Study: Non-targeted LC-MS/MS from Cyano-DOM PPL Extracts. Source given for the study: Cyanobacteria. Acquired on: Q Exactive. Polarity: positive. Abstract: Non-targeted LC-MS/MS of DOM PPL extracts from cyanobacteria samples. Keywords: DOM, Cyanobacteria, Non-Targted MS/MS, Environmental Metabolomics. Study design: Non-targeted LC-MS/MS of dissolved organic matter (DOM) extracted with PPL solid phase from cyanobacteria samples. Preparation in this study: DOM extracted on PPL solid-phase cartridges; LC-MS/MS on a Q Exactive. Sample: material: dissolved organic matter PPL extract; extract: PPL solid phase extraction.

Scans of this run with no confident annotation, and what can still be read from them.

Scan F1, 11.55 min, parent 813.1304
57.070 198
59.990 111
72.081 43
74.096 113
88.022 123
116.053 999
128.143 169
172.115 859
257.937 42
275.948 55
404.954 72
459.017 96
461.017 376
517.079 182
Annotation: By mass alone: 128.143 C8H18N+, 74.096 C4H12N+, 57.070 C4H9+.

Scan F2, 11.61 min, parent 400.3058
57.070 351 C4H9+ (piece *C(C)(C)C)
89.060 426
93.070 34
121.065 467 C8H9O+
133.086 194
147.080 44 C10H11O+
165.091 317 C10H13O2+
177.112 52
183.101 30
209.117 90 C12H17O3+
233.190 50
271.154 999 C14H23O5+ (piece *c1ccc(OCCOCCOCCOCCO)cc1)
277.216 44
383.279 152 C22H39O5+ (NH3 lost)
Annotation: Likely Triton X-45(n=4), CC(C)(C)CC(C)(C)c1ccc(OCCOCCOCCOCCO)cc1 (C22H38O5, [M+NH4]+). Likely class: Benzene and substituted derivatives.
Candidates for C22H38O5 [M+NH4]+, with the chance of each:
  0.80 Triton X-45(n=4), CC(C)(C)CC(C)(C)c1ccc(OCCOCCOCCOCCO)cc1
  0.20 something else

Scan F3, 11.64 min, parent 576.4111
57.070 500 C4H9+
87.044 126 C4H7O2+
89.060 999 C4H9O2+
121.065 251 C8H9O+
133.086 675 C6H13O3+
147.080 111 C10H11O+
165.091 204 C10H13O2+
177.112 217 C8H17O4+
233.190 288 C16H25O+
277.216 355 C18H29O2+
321.243 73
447.258 153 C22H39O9+
559.384 310 C30H55O9+ (NH3 lost)
576.411 155 precursor
Annotation: [M+NH4]+ of C30H54O9; best candidate, uncertain: Anapoe-X-114, CC(C)(C)CC(C)(C)c1ccc(OCCOCCOCCOCCOCCOCCOCCOCCO)cc1.
Candidates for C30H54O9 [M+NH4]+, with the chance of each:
  0.54 Anapoe-X-114, CC(C)(C)CC(C)(C)c1ccc(OCCOCCOCCOCCOCCOCCOCCOCCO)cc1
  0.11 CCCCCCCCc1ccc(OCCOCCOCCOCCOCCOCCOCCOCCO)cc1
  0.35 something else

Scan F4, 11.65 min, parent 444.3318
57.070 492 C4H9+ (piece *C(C)(C)C)
87.044 38
89.060 783
121.065 551 C8H9O+
133.086 530
147.080 92 C10H11O+
165.091 417 C10H13O2+
177.112 88
209.117 163 C12H17O3+
227.128 49 C12H19O4+
233.190 171 C16H25O+ (piece *CCOc1ccc(C(C)(C)CC(C)(C)C)cc1)
277.216 188
315.180 999 C16H27O6+ (piece *c1ccc(OCCOCCOCCOCCOCCO)cc1)
427.305 427 C24H43O6+ (NH3 lost)
Annotation: Likely CC(C)(C)CC(C)(C)c1ccc(OCCOCCOCCOCCOCCO)cc1 (C24H42O6, [M+NH4]+). Likely class: Benzene and substituted derivatives.
Candidates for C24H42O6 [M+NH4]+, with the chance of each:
  0.77 CC(C)(C)CC(C)(C)c1ccc(OCCOCCOCCOCCOCCO)cc1
  0.23 something else

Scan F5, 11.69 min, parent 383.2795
57.070 781 C4H9+ (piece *C(C)(C)C)
89.060 774
93.070 97 C7H9+
121.065 933 C8H9O+
133.086 334
147.080 90 C10H11O+
165.091 530 C10H13O2+
177.112 81
183.101 53 C10H15O3+
209.117 136 C12H17O3+
227.128 34
233.190 91 C16H25O+ (piece *CCOc1ccc(C(C)(C)CC(C)(C)C)cc1)
271.154 999 C14H23O5+ (piece *c1ccc(OCCOCCOCCOCCO)cc1)
277.216 69 C18H29O2+ (piece *CCOCCOc1ccc(C(C)(C)CC(C)(C)C)cc1)
Annotation: Likely Triton X-45(n=4), CC(C)(C)CC(C)(C)c1ccc(OCCOCCOCCOCCO)cc1 (C22H38O5, [M+H]+). Likely class: Benzene and substituted derivatives.
Candidates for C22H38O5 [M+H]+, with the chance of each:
  0.77 Triton X-45(n=4), CC(C)(C)CC(C)(C)c1ccc(OCCOCCOCCOCCO)cc1
  0.23 something else

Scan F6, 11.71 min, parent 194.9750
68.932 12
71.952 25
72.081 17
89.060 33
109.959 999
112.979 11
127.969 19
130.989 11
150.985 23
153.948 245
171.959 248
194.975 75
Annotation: Reads as inorganic or metal-containing ion.

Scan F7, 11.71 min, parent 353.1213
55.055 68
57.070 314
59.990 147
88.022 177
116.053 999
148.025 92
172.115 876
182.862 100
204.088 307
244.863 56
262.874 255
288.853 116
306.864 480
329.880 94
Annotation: By mass alone: 57.070 C4H9+, 55.055 C4H7+.

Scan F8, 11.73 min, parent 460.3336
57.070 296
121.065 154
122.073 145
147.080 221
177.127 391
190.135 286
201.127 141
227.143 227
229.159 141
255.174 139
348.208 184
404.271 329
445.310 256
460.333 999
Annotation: Mass differences fit C4H8 to 404.271. Ranked ion formulas (unconfirmed): C30H42N3O+, score 0.58. If right, neutral C30H41N3O, [M+H]+. Assuming C30H42N3O+: assigned ions: 404.271 C26H34N3O+, 348.208 C22H26N3O+, 255.174 C18H23O+, 229.159 C16H21O+, 227.143 C16H19O+, 201.127 C14H17O+, 177.127 C12H17O+, 147.080 C10H11O+, 121.065 C8H9O+, 57.070 C4H9+.
